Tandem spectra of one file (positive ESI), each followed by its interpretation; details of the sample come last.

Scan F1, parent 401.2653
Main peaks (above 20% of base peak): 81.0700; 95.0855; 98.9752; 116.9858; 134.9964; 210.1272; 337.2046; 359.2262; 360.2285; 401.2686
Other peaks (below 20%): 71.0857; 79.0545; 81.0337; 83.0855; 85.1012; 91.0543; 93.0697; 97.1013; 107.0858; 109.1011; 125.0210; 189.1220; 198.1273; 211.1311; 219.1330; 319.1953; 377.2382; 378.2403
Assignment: Low-mass fragments fit 109.1011 C8H13+, 107.0858 C8H11+, 97.1013 C7H13+, 95.0855 C7H11+, 93.0697 C7H9+, 91.0543 C7H7+, 85.1012 C6H13+, 83.0855 C6H11+, 81.0700 C6H9+, 81.0337 C5H5O+, 79.0545 C6H7+, 71.0857 C5H11+. Often a marker: 91.0543 (benzyl or tropylium); isomers are possible. RT 9.0 min.

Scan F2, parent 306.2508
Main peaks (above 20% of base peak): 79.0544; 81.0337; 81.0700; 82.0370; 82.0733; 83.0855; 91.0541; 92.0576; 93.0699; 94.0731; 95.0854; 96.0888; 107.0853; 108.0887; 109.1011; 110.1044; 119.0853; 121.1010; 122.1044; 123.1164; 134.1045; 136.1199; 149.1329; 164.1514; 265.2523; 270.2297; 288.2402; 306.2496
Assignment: The ion is C20H33O2+. What was isolated is the M+1 isotope of that ion. Estimated probability 0.97. RT 9.0 min.

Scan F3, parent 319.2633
Main peaks (above 20% of base peak): 79.0544 [C6H7+]; 81.0700 [C6H9+]; 83.0856 [C6H11+]; 87.0441 [C4H7O2+]; 91.0542 [C7H7+]; 93.0699 [C7H9+]; 95.0491 [C6H7O+]; 95.0855 [C7H11+]; 105.0699 [C8H9+]; 107.0855 [C8H11+]; 109.1011 [C8H13+]; 113.0596 [C6H9O2+]; 119.0855 [C9H11+]; 121.1010; 133.1011; 135.1167; 147.1169 [C11H15+]; 161.1326 [C12H17+]; 259.2421 [C19H31+ (C2H4O2 lost)]; 319.2612 [C21H35O2+ precursor]
Other peaks (below 20%): 85.0285 [C4H5O2+]; 123.1167; 131.0854 [C10H11+]; 145.1007 [C11H13+]; 149.1326 [C11H17+]; 163.1482 [C12H19+]; 175.1480 [C13H19+]; 301.2510
Assignment: Tentatively the lipid FA 20:3;O methyl ester (C21H36O3, [M+H-H2O]+). Estimated probability 0.70. RT 8.9 min.

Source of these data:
Listed for the study as a whole: Homo sapiens, Solanum lycopersicum
MS platform: Q Exactive
Preparation in this study: Extraction in 70/30 MeOH/water, Oasis HLB SPE, resuspended with amitriptyline internal standard. UHPLC Kinetex C18 or C18 polar column, water/acetonitrile with formic acid, Q Exactive positive mode, data-dependent MS2.
This injection: material: mixture of extracts; method: C18-RTshift chromatography, positive mode, Q Exactive; group: mixture percent fecal 1_fecal 2_tomato_serum: 75_0_0_25; extract: 70/30 methanol/water, SPE
Project: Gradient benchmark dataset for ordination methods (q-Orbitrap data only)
